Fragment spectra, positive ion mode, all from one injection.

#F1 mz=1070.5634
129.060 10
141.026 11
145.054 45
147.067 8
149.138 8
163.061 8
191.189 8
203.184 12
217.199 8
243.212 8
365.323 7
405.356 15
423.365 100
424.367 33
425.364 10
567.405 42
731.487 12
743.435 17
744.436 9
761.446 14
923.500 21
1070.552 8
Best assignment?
Tentatively Soyasaponin bg, CC1=C(O)C(=O)CC(OC2CC(C)(C)CC3C4=CCC5C6(C)CCC(OC7OC(C(=O)O)C(O)C(O)C7OC7OC(CO)C(O)C(O)C7OC7OC(C)C(O)C(O)C7O)C(C)(CO)C6CCC5(C)C4(C)CCC23C)O1 or a related isomer (C54H84O21, [M+H]+). The selected precursor is its M+1 isotope peak. (p = 0.56). Retention 4.9 min.

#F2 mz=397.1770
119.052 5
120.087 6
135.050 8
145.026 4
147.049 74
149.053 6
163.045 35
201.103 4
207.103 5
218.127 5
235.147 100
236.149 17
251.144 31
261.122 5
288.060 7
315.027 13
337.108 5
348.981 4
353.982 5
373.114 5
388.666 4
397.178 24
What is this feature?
Ion C22H25N2O5+, likely [M+H]+ of C22H24N2O5; structure open. Retention 3.1 min.

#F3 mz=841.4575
133.105 18
175.156 13
188.121 14
201.169 16
207.177 22
229.201 14
419.337 20 C23H47O6+
420.327 19
437.338 36 C30H45O2+
467.350 14 C31H47O3+
497.364 100 C32H49O4+
498.367 23
515.372 55 C32H51O5+
516.385 23
517.380 14
565.395 13 C29H57O10+
652.128 16
655.392 13 C31H59O14+ (loss of C12H10O2)
673.396 19
691.407 30
761.723 13
811.095 13
Which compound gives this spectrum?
Tentative composition C43H69O16+. (p = 0.84). Retention 4.1 min.

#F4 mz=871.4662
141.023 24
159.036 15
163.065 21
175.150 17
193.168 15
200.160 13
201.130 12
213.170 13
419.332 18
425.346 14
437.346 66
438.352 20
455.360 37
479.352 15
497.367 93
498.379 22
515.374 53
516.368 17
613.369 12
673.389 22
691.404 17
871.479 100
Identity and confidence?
Tentative composition C44H71O17+. Retention 4.1 min.

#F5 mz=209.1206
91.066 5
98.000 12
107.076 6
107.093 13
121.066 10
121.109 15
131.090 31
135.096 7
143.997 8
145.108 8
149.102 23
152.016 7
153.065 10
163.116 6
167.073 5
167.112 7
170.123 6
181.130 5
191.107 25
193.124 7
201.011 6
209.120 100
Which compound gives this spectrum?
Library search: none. No confident formula. Neutral losses: C3H6 to 167.073, CH2O2 to 163.116. Retention 2.3 min.

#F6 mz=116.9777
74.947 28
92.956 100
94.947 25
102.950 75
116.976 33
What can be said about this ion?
Likely inorganic or metal-containing ion. (p = 0.80). Retention 7.8 min.

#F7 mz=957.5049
85.036 15
129.060 11
135.124 13
141.022 27
159.035 15
191.143 12 C13H19O+
207.182 13
259.083 14
261.181 13
437.339 100 C30H45O2+
438.351 21
439.349 15
455.356 83 C30H47O3+
456.347 28
457.366 13 C30H49O3+
473.363 16 C30H49O4+
595.368 12 C29H55O12+
613.377 26
631.378 29
649.401 24 C29H61O15+
650.409 12
957.510 40 precursor
Identity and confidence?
Tentatively CC1OC(OC2C(OC3C(OC4CCC5(C)C(CCC6(C)C5C(=O)C=C5C7CC(C)(C)CC(O)C7(C)CCC56C)C4(C)CO)OC(C(=O)O)C(O)C3O)OC(CO)C(O)C2O)C(O)C(O)C1O or a related isomer (C48H76O19, [M+H]+). (p = 0.51). Retention 4.1 min.
Chance of each structure: CC1OC(OC2C(OC3C(OC4CCC5(C)C(CCC6(C)C5CC=C5C7CC(C)(CO)C(O)C(O)C7(C)CCC56C)C4(C)CO)OC(C(=O)O)C(O)C3O)OC(CO)C(O)C2O)C(O)C(O)C1O as [M+H-H2O]+ 0.08; CC1OC(OC2C(OC3C(OC4CCC5(C)C(CCC6(C)C5CC=C5C7CC(C)(C)CC(O)C7(C)CC(=O)C56C)C4(C)CO)OC(C(=O)O)C(O)C3O)OC(CO)C(O)C2O)C(O)C(O)C1O as [M+H]+ 0.07; CC1OC(OC2C(OC3C(OC4CCC5(C)C(CCC6(C)C5C(=O)C=C5C7CC(C)(C)CC(O)C7(C)CCC56C)C4(C)CO)OC(C(=O)O)C(O)C3O)OC(CO)C(O)C2O)C(O)C(O)C1O as [M+H]+ 0.07; none of these 0.78

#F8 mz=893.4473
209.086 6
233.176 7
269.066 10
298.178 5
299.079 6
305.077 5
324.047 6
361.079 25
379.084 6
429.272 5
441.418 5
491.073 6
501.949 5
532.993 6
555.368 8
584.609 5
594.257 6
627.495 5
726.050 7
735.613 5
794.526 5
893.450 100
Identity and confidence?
Tentative composition C44H70NaO17+. Retention 4.0 min.

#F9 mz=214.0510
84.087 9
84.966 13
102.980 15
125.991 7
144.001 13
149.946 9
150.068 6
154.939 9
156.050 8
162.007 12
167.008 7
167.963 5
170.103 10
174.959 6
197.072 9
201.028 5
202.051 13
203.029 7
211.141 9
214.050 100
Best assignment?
Tentative composition C7H13NNaO3S+. Another ion of the same compound would help confirm this. Retention 2.1 min.

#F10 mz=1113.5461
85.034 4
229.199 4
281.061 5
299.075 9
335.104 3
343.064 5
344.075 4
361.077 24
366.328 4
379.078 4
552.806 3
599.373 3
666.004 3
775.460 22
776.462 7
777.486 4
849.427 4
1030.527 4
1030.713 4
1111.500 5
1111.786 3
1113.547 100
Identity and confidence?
Tentatively CC1(C)CC2C3=CCC4C5(C)CCC(OC6OC(C(=O)O)C(O)C(O)C6OC6OC(CO)C(O)C(O)C6OC6OC(CO)C(O)C(O)C6O)C(C)(CO)C5CCC4(C)C3(C)CCC2(C)CC1OC1OCC(O)C(O)C1O or a related isomer (C53H86O23, [M+Na]+). Class: Prenol lipids. (p = 0.58). Retention 3.6 min.
Chance of each structure for C53H86O23 [M+Na]+: Kudzusaponin SA3, CC1OC(OC2C(OC3C(OC4CCC5(C)C(CCC6(C)C5CC=C5C7CC(C)(C)C(O)C(OC8OCC(O)C(O)C8O)C7(C)CCC56C)C4(C)CO)OC(C(=O)O)C(O)C3O)OC(CO)C(O)C2O)C(O)C(O)C1O 0.14; CC1OC(OC2C(OC3C(OC4CCC5(C)C(CCC6(C)C5CC=C5C7CC(C)(C)C(OC8OCC(O)C(O)C8O)C(O)C7(C)CCC56C)C4(C)CO)OC(C(=O)O)C(O)C3O)OC(CO)C(O)C2O)C(O)C(O)C1O 0.06; CC1(C)CC2C3=CCC4C5(C)CCC(OC6OC(C(=O)O)C(O)C(O)C6OC6OC(CO)C(O)C(O)C6OC6OC(CO)C(O)C(O)C6O)C(C)(CO)C5CCC4(C)C3(C)CCC2(C)CC1OC1OCC(O)C(O)C1O 0.05; Araliasaponin III, CC1(C)CCC2(C(=O)OC3OC(CO)C(O)C(O)C3O)C(O)CC3(C)C(=CCC4C5(C)CCC(OC6OCC(O)C(OC7OC(CO)C(O)C(OC8OC(CO)C(O)C(O)C8O)C7O)C6O)C(C)(C)C5CCC43C)C2C1 0.04; none of these 0.71

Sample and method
Organism: Homo sapiens
Mass spectrometer: impact
Sample metadata: time: day 18; method: C18 reverse phase, ESI positive, Maxis Impact HD; clinical group: healthy; extract: ethanol-water (9:1); material: feces
Study: Malawi Legume Study
Tags: Stool, metabolomics
MassIVE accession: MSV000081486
